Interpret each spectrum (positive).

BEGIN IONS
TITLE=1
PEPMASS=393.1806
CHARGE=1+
357.203 100 C20H30NaO4+
358.206 40
245.114 34 C13H18NaO3+
223.131 14 C11H20NaO3+
377.261 13
339.180 12
376.260 12
393.178 11 C20H31ClNaO4+ (precursor)
229.104 11
73.027 8 C3H5O2+
215.089 7
119.086 7 C9H11+
73.064 7 C4H9O+
121.101 7 C9H13+
251.148 6
143.046 6
109.101 6 C8H13+
201.091 6 C13H13O2+
260.242 6
205.087 6
233.114 6 C12H18NaO3+
359.216 6
259.134 5
323.160 5
147.100 5
67.055 5 C5H7+
147.116 5 C11H15+
313.090 5
321.169 5
314.836 4
57.068 4
147.075 4
230.919 4
339.123 4
334.269 4
275.124 4 C14H20NaO4+
END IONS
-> Best ion formula, uncertain: C20H31ClNaO4+. Confidence 0.79. tR 1.5 min.

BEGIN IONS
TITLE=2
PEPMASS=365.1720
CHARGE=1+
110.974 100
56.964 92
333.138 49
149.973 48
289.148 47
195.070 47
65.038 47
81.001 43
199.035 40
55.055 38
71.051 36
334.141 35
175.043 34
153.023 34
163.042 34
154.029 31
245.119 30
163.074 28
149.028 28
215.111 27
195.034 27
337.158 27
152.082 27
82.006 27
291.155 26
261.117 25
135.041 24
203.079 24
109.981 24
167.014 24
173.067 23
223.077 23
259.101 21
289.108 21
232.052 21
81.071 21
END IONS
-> Best ion formula, uncertain: C21H26NaO4+. This scan alone may not settle the call. Some main peaks are unassigned, so the spectrum may be mixed. tR 1.6 min.

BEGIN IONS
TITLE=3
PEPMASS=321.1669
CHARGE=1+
55.055 100 C4H7+
91.053 67 C7H7+
67.054 60 C5H7+
139.039 54 C7H7O3+
95.085 42 C7H11+
179.090 40 C7H15O5+
55.018 35 C3H3O+
77.037 35
79.054 35 C6H7+
107.085 34 C8H11+
117.070 28 C9H9+
93.069 27 C7H9+
125.058 27 C5H10NaO2+
241.120 27
69.033 26 C4H5O+
119.087 25
123.080 24 C8H11O+
99.044 23 C5H7O2+
111.042 19 C4H8NaO2+
96.087 19
154.076 18
213.091 18
83.048 18
151.076 16 C9H11O2+
151.114 16
157.063 13 C9H10NaO+
153.059 12
81.071 11 C6H9+
295.166 11
191.102 11
182.111 10
150.097 10
131.086 10 C10H11+
95.050 9 C6H7O+
220.074 9
105.068 9
END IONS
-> Best ion formula, uncertain: C16H26NaO5+. Confidence 0.57. tR 0.9 min.

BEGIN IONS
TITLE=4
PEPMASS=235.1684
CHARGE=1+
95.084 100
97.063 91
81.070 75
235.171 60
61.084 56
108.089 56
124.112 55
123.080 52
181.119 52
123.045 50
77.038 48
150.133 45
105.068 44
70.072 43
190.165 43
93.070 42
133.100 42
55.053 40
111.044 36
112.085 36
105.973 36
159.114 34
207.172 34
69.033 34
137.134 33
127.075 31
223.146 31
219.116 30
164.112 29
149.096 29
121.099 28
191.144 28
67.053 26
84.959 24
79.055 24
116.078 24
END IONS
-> Small ions: 149.096 C10H13O+, 93.070 C7H9+, 81.070 C6H9+, 79.055 C6H7+, 77.038 C6H5+. tR 1.3 min.

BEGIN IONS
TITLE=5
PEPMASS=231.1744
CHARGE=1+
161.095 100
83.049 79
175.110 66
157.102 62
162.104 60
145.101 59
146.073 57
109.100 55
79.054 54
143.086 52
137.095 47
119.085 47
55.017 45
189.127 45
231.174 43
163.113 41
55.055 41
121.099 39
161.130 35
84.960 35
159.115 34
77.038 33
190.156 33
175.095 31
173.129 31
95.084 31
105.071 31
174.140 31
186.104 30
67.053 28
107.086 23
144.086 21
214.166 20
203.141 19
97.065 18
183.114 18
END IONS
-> The ion is C16H23O+. tR 1.7 min.

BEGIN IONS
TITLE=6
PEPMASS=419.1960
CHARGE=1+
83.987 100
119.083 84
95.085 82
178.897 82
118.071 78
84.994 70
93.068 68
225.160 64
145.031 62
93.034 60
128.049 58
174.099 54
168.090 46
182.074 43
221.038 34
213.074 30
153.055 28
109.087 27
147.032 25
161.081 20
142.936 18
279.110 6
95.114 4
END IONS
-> Small ions: 153.055 C8H9O3+, 128.049 C9H6N+, 95.085 C7H11+, 93.034 C6H5O+. tR 1.5 min.

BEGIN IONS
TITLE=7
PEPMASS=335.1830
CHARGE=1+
55.054 100 C4H7+
123.079 73 C6H12NaO+
71.086 63 C5H11+
79.054 55 C6H7+
110.104 44
129.066 43
57.070 42 C4H9+
69.071 41
107.086 40 C8H11+
254.129 39
67.055 39 C5H7+
81.070 39 C6H9+
91.053 38 C7H7+
142.078 36 C11H10+•
169.102 35
105.069 34 C8H9+
96.089 32
131.083 31
173.131 31
57.033 30 C3H5O+
238.169 28
68.997 26 C3HO2+
232.022 25
149.095 24 C8H14NaO+
236.165 24
157.048 22 C7H9O4+
226.113 21
71.047 20
145.101 20 C11H13+
163.043 20
173.095 18 C10H14NaO+
93.070 17 C7H9+
216.983 16
176.116 15
233.859 15
177.127 14 C12H17O+
END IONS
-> Best ion formula, uncertain: C17H28NaO5+. Confidence 0.57. tR 1.2 min.

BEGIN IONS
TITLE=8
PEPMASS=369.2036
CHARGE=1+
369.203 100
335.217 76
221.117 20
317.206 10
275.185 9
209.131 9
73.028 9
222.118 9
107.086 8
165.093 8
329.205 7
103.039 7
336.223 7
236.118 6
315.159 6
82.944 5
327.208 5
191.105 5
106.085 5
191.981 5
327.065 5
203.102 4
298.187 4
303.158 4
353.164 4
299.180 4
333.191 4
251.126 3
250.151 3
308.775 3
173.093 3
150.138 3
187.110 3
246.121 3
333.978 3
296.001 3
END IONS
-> Best ion formula, uncertain: C21H30NaO4+. tR 1.6 min.

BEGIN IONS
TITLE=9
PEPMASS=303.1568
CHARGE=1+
77.039 100 C6H5+
91.055 63 C7H7+
55.018 50 C3H3O+
93.070 44 C7H9+
69.068 42
65.964 38
165.084 33
57.069 32 C4H9+
89.039 30 C7H5+
68.050 25
67.053 23 C5H7+
141.069 20 C11H9+
106.073 19
189.145 19
56.059 17
55.054 16 C4H7+
79.053 16
70.071 14
55.935 11
128.870 9
81.069 8 C6H9+
142.077 7
80.057 4
END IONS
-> Best ion formula, uncertain: C16H24NaO4+. Confidence 0.88. tR 1.3 min.

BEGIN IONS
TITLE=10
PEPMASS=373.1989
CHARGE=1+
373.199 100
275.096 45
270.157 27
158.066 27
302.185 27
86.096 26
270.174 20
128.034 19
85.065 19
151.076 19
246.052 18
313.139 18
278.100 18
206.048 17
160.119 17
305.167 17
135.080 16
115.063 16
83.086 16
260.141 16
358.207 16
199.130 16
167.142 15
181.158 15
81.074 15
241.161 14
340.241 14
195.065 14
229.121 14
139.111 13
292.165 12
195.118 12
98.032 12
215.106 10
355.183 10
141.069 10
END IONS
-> Small ions: 141.069 C11H9+, 128.034 C5H6NO3+, 86.096 C5H12N+, 83.086 C6H11+. Often a marker: 86.096 (leucine or isoleucine immonium); isomers are possible. tR 1.4 min.

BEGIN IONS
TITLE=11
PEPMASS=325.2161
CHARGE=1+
91.054 100 C7H7+
141.069 57 C11H9+
77.039 46 C6H5+
117.069 38 C9H9+
128.061 35 C10H8+•
129.069 32
115.053 31
67.054 29 C5H7+
79.054 27 C6H7+
65.039 22 C5H5+
81.069 21 C6H9+
153.069 20 C12H9+
143.084 20
154.077 19 C12H10+•
116.060 19
55.017 18 C3H3O+
55.054 18 C4H7+
167.085 17 C13H11+
105.069 17
142.077 16 C11H10+•
166.079 15
165.071 11
155.086 11 C12H11+
127.053 11 C10H7+
193.102 10 C15H13+
78.041 10
119.085 9 C9H11+
168.094 9
80.057 8
130.077 8
178.077 7
51.022 7 C4H3+
152.062 7
69.068 7
66.041 6
103.053 6 C8H7+
END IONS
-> Likely formula C22H28O2 ([M+H]+, ion C22H29O2+). Confidence 0.79. tR 1.0 min.

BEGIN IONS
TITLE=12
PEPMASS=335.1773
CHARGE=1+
91.054 100 C7H7+
79.054 95 C6H7+
67.054 89 C5H7+
105.070 88 C8H9+
117.069 85 C9H9+
93.070 76 C7H9+
169.100 69 C13H13+
129.070 68 C10H9+
131.084 56
145.101 43 C11H13+
55.055 40 C4H7+
171.116 40 C13H15+
55.018 39 C3H3O+
81.070 36 C6H9+
157.100 34 C12H13+
143.086 32 C11H11+
142.077 31 C11H10+•
130.077 30 C10H10+•
128.061 28 C10H8+•
141.070 28 C11H9+
243.136 24
56.057 24
147.116 23 C11H15+
181.100 22 C8H18ClO2+
155.081 21
183.116 20 C14H15+
95.084 20
104.058 19
132.087 19
119.084 17
121.066 16 C8H9O+
109.062 16
83.011 15
149.096 15 C10H13O+
152.069 15
153.045 14
END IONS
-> Best ion formula, uncertain: C20H28ClO2+. Confidence 0.54. tR 1.5 min.

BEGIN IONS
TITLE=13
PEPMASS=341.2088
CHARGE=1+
77.039 100 C6H5+
91.054 94 C7H7+
79.054 62 C6H7+
141.070 56 C11H9+
129.068 54
128.061 52 C10H8+•
117.068 38
67.055 34 C5H7+
57.033 29 C3H5O+
55.054 26 C4H7+
55.018 24 C3H3O+
80.058 24
105.070 23 C8H9+
156.089 19
157.101 19 C12H13+
64.973 17
155.086 17 C12H11+
83.047 15 C3H8NaO+
153.055 15 C8H9O3+
107.049 14 C7H7O+
164.058 13
81.071 12
53.039 12 C4H5+
92.058 11
118.074 11
182.110 11
115.052 10
221.097 10
127.052 10
202.889 9
169.102 9
162.097 9
145.067 8
106.066 8
104.055 8
142.073 8
END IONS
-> Best ion formula, uncertain: C20H30NaO3+. Confidence 0.85. tR 1.3 min.

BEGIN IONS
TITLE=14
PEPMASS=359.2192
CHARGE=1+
359.218 100 C20H32NaO4+ (precursor)
113.059 85 C6H9O2+
69.070 67 C5H9+
341.207 62 C20H30NaO3+
149.095 58
93.069 38 C7H9+
133.087 35
159.080 35 C11H11O+
195.062 33 C8H12NaO4+
197.130 32
153.091 31 C9H13O2+
67.054 31 C5H7+
201.126 31 C12H18NaO+
174.055 30
135.116 30 C10H15+
186.104 30 C13H14O+•
329.141 30
159.116 27
161.095 26 C11H13O+
283.130 25
134.103 23
158.060 23
197.093 23 C12H14NaO+
114.061 22
342.213 22
136.119 21
209.132 21
223.145 20
271.047 20
147.116 19
126.063 19
121.100 19 C9H13+
147.079 18 C10H11O+
201.071 18
334.274 18
315.220 17
END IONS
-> Likely formula C20H32O4 ([M+Na]+, ion C20H32NaO4+). Confidence 0.75. tR 1.4 min.
Candidates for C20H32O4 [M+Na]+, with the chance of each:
  Prostaglandin A1, CCCCCC(O)C=CC1C=CC(=O)C1CCCCCCC(=O)O 0.24
  PGB1, CCCCCC(O)C=CC1=C(CCCCCCC(=O)O)C(=O)CC1 0.08
  none of these 0.68

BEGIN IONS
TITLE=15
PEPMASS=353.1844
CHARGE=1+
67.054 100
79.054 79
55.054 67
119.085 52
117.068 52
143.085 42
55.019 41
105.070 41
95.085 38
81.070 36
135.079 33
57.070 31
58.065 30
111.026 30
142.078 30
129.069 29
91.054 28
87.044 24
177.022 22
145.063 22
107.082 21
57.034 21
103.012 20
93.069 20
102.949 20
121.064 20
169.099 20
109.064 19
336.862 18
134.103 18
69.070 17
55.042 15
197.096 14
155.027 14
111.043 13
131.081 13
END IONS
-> Small ions: 143.085 C11H11+, 131.081 C5H11N2O2+, 129.069 C10H9+, 119.085 C9H11+, 105.070 C8H9+, 95.085 C7H11+, 93.069 C7H9+, 91.054 C7H7+, 87.044 C4H7O2+, 81.070 C6H9+, 79.054 C6H7+, 69.070 C5H9+, 67.054 C5H7+, 58.065 C3H8N+, 57.070 C4H9+, 57.034 C3H5O+, 55.054 C4H7+, 55.019 C3H3O+. Often a marker: 91.054 (benzyl or tropylium); isomers are possible. tR 1.5 min.

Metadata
Sample origin: Tunicata
Instrument: 6545 Q-TOF LC/MS
Preparation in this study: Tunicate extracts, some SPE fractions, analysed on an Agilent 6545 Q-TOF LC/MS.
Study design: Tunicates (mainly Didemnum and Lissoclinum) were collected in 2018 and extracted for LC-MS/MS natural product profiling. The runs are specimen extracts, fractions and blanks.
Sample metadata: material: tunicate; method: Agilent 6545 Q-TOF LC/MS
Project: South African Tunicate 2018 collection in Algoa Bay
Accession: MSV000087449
